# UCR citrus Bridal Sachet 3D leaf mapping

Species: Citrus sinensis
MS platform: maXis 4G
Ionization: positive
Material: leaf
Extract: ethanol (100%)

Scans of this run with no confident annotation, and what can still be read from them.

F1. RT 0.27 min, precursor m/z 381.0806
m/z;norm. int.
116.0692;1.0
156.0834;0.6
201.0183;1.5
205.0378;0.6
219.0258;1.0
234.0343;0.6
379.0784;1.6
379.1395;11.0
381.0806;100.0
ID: Tentative composition C12H22KO11+. This ion alone may not settle the call.

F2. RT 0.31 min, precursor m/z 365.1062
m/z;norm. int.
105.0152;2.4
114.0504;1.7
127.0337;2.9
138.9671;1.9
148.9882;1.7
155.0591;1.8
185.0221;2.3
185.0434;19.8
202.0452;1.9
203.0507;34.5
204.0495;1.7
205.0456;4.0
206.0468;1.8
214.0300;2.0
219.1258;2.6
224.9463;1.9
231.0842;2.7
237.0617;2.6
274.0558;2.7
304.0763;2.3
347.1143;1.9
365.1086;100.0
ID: Mass differences fit C6H10O5 to 203.0507, C6H12O6 to 185.0434. No confident formula. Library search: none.

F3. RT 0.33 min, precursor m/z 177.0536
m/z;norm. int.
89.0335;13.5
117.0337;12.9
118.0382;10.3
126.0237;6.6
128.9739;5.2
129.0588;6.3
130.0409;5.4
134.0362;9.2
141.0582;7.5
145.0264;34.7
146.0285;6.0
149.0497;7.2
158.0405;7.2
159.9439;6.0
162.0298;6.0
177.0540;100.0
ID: Tentative composition C10H9O3+.

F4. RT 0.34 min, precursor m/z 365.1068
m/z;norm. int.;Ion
127.0142;1.6;
144.0682;2.0;
145.0512;1.9;
158.9144;1.8;
174.0757;1.4;
184.0093;1.7;
185.0369;4.9;
203.0526;25.4;C6H12NaO6+
213.0408;1.8;
215.0298;1.4;
221.0721;1.4;
222.9994;1.7;
231.0847;1.9;
233.0335;1.6;
233.0924;1.7;
261.0577;2.2;
267.0653;1.7;C7H16NaO9+ (loss of C5H6O2)
275.9943;1.6;
284.0820;2.1;
287.9633;1.7;
363.1359;2.0;
365.1047;100.0;precursor
ID: Tentative composition C12H22NaO11+.

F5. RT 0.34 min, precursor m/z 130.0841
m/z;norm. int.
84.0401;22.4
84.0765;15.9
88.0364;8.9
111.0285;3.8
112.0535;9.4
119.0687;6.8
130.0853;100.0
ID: Tentative composition C6H12NO2+.

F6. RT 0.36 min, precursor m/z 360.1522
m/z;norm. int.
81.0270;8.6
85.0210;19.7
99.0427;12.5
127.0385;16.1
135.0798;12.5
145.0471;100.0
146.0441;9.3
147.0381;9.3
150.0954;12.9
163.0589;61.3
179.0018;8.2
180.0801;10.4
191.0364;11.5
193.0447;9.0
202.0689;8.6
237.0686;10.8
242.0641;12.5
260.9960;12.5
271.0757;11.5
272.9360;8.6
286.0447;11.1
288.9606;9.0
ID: Tentative composition C12H26NO11+. Some main peaks are unassigned, so the spectrum may be mixed.

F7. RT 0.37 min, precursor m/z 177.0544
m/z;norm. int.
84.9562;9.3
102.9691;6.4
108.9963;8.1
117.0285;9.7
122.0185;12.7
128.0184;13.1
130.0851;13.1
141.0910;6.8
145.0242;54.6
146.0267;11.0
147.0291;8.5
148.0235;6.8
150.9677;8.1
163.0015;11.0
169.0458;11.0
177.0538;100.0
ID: Tentative composition C10H9O3+.

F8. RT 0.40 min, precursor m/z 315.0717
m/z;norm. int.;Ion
105.0297;100.0;C2H5N2O3+
117.0528;7.8;
120.0409;10.3;
121.0347;10.3;
121.0630;21.8;
123.0412;8.1;
124.0370;7.4;
135.0698;8.5;
145.0968;7.8;
182.9742;11.4;
194.9978;11.8;
199.0956;8.5;C11H11N4+
204.9737;9.6;
215.0991;7.8;
223.0578;8.5;
223.1698;7.8;
224.9448;8.1;
229.0724;7.0;
266.0663;11.4;
297.0685;10.0;
299.1341;9.2;
315.0722;25.8;precursor
ID: Tentative composition C14H11N4O5+. This scan alone may not settle the call.
